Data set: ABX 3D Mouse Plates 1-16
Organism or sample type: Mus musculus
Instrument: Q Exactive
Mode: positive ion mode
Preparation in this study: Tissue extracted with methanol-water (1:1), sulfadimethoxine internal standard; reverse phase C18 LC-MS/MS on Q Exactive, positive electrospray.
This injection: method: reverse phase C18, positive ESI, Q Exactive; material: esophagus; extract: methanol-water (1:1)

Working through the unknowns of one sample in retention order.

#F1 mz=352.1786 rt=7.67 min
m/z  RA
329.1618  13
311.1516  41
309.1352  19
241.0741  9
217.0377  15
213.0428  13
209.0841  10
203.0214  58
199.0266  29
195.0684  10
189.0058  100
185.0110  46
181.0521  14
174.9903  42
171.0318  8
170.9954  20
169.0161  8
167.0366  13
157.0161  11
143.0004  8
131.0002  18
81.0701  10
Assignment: Likely metal adduct ion. This scan alone may not settle the call. (p = 0.66)

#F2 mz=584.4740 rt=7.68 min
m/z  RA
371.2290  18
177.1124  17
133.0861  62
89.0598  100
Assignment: Tentatively CCCCCCCCCCCCCCOCCOCCOCCOCCOCCOCCOCCOCCO or a related isomer (C30H62O9, [M+NH4]+). Class: Organooxygen compounds. (p = 0.60).
Fragment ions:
m/z 371.2290 C16H35O9+
m/z 177.1124 C8H17O4+
m/z 133.0861 C6H13O3+
m/z 89.0598 C4H9O2+
Candidates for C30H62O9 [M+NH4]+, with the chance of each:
CCCCCCCCCCCCCCOCCOCCOCCOCCOCCOCCOCCOCCO, p=0.60
not listed, p=0.40

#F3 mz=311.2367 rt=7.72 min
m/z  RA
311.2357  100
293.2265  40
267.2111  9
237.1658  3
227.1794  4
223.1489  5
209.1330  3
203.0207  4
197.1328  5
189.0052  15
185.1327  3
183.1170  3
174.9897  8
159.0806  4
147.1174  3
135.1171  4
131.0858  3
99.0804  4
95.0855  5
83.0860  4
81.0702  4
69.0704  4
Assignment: Ion formula probably C22H31O+. (p = 0.69).
Fragment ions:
m/z 311.2357 C22H31O+ (precursor)
m/z 293.2265 C22H29+ (H2O lost)
m/z 267.2111 C20H27+ (C2H4O lost)
m/z 227.1794 C17H23+ (C5H8O lost)
m/z 223.1489 C17H19+ (C5H12O lost)
m/z 209.1330 C16H17+
m/z 197.1328 C15H17+
m/z 185.1327 C14H17+
m/z 183.1170 C14H15+
m/z 159.0806 C11H11O+
m/z 147.1174 C11H15+
m/z 135.1171 C10H15+
m/z 131.0858 C10H11+
m/z 99.0804 C6H11O+
m/z 95.0855 C7H11+
m/z 83.0860 C6H11+
m/z 81.0702 C6H9+
m/z 69.0704 C5H9+

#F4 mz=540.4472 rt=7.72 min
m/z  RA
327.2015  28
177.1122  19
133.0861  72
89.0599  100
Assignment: Tentatively CCCCCCCCCCCCCCOCCOCCOCCOCCOCCOCCOCCO or a related isomer (C28H58O8, [M+NH4]+). (p = 0.61).
Fragment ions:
m/z 327.2015 C14H31O8+
Candidates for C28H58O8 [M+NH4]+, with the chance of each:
CCCCCCCCCCCCCCOCCOCCOCCOCCOCCOCCOCCO, p=0.61
not listed, p=0.39

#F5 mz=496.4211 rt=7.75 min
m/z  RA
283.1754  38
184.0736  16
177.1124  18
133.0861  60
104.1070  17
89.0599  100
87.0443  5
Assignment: C26H58NO7+; most likely C26H54O7 as [M+NH4]+. No structure assigned. (p = 0.90).
Fragment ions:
m/z 283.1754 C12H27O7+
m/z 87.0443 C4H7O2+
Candidates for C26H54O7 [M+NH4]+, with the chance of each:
3,6,9,12,15,18-Hexaoxadotriacontan-1-ol, CCCCCCCCCCCCCCOCCOCCOCCOCCOCCOCCO, p=0.30
CCCCCCCCCCCCC(C)OCCOCCOCCOCCOCCOCCO (in silico), p=0.07
not listed, p=0.63

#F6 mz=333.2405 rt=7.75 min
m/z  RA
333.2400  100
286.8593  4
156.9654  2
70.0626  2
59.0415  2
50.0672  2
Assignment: Composition C19H34NaO3+; not identified further. This ion alone may not settle the call.

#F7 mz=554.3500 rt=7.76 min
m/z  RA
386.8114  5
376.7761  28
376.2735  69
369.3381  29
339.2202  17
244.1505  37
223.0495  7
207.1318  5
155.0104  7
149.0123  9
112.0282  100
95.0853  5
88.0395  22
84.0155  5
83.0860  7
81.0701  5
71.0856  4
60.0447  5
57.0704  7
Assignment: By mass alone: 95.0853 C7H11+, 88.0395 C3H6NO2+, 83.0860 C6H11+, 81.0701 C6H9+, 57.0704 C4H9+.

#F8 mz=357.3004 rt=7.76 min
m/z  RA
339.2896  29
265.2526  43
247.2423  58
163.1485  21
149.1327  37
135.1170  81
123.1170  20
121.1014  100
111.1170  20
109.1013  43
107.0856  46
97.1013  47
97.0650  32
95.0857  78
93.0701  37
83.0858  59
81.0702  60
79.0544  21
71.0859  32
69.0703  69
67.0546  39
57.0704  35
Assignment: Tentatively the lipid MG 18:1 (C21H40O4, [M+H]+). (p = 0.51).
Fragment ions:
m/z 339.2896 C21H39O3+ (H2O lost)
m/z 265.2526 C18H33O+ (C3H8O3 lost)
m/z 247.2423 C18H31+
m/z 163.1485 C12H19+
m/z 149.1327 C11H17+
m/z 135.1170 C10H15+
m/z 123.1170 C9H15+
m/z 121.1014 C9H13+
m/z 111.1170 C8H15+
m/z 109.1013 C8H13+
m/z 107.0856 C8H11+
m/z 97.1013 C7H13+
m/z 97.0650 C6H9O+
m/z 95.0857 C7H11+
m/z 93.0701 C7H9+
m/z 83.0858 C6H11+
m/z 81.0702 C6H9+
m/z 79.0544 C6H7+
m/z 71.0859 C5H11+
m/z 69.0703 C5H9+
m/z 67.0546 C5H7+
m/z 57.0704 C4H9+

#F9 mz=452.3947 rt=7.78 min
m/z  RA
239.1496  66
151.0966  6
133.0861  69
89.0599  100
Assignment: [M+NH4]+ of C24H50O6; probably CCCCCCCCCCCCCCOCCOCCOCCOCCOCCO or a near isomer. Class: Organooxygen compounds. (p = 0.74).
Fragment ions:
m/z 239.1496 C10H23O6+
m/z 151.0966 C6H15O4+
Candidates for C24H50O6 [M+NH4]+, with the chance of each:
CCCCCCCCCCCCCCOCCOCCOCCOCCOCCO, p=0.74
not listed, p=0.26

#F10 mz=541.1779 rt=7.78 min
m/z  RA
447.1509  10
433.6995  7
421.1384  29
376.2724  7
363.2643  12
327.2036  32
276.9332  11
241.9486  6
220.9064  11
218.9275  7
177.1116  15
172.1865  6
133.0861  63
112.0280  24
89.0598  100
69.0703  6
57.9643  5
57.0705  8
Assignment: By mass alone: 133.0861 C6H13O3+, 89.0598 C4H9O2+, 69.0703 C5H9+, 57.0705 C4H9+. Commonly read as 133.0861 (polyethylene glycol unit), 89.0598 (polyethylene glycol unit), though other structures fit.

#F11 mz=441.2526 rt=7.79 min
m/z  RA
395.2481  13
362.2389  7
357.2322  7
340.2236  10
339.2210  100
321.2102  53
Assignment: Losses from the precursor: CH2O2 to 395.2481. Candidate ion formulas, none certain: C21H37N4O4S+ 0.14.

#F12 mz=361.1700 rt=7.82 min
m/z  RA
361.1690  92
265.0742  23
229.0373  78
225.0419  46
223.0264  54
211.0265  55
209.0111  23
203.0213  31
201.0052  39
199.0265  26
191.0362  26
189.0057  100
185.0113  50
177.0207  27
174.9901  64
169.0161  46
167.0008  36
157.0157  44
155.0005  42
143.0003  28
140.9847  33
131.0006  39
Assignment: Likely nickel adduct ion: NiC17H35O2S+. (p = 0.69)

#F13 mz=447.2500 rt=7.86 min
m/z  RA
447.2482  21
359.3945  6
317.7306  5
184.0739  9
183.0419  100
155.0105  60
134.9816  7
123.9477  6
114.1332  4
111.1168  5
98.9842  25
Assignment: Ion formula probably C20H41NaO7P+. This scan alone may not settle the call. (p = 0.74).
Fragment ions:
m/z 447.2482 C20H41NaO7P+ (precursor)
m/z 134.9816 CH5NaO4P+
m/z 111.1168 C8H15+
Candidates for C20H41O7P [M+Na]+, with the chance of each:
CCCCCCCCCCCCCCCC(=O)OCC(O)COP(=O)(O)OC, p=0.36
CCCCCCCCCCCCCCCC(=O)OC(CO)COP(=O)(O)OC (in silico), p=0.03
not listed, p=0.61

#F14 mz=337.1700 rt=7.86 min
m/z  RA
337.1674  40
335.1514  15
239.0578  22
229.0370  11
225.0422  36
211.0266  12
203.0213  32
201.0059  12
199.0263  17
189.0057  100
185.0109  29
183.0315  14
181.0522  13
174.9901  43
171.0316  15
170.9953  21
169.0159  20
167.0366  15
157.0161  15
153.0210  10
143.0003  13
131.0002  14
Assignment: Likely nickel adduct ion: NiC15H35O2S+. (p = 0.66)

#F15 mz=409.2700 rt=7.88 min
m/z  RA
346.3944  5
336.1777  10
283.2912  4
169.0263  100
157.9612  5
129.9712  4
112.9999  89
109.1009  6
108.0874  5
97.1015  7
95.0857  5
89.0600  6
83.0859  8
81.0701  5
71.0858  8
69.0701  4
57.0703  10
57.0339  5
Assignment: C20H42O6P+; most likely C20H41O6P as [M+H]+. No structure assigned. (p = 0.88).
Fragment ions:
m/z 169.0263 C4H10O5P+
m/z 112.9999 CH6O4P+
m/z 109.1009 C8H13+
m/z 97.1015 C7H13+
m/z 95.0857 C7H11+
m/z 89.0600 C4H9O2+
m/z 83.0859 C6H11+
m/z 81.0701 C6H9+
m/z 71.0858 C5H11+
m/z 69.0701 C5H9+
m/z 57.0703 C4H9+
m/z 57.0339 C3H5O+
Candidates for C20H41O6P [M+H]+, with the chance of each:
CCCCCCCCCCCCCCCC1OCC(COP(=O)(O)OC)O1 (in silico), p=0.19
not listed, p=0.81
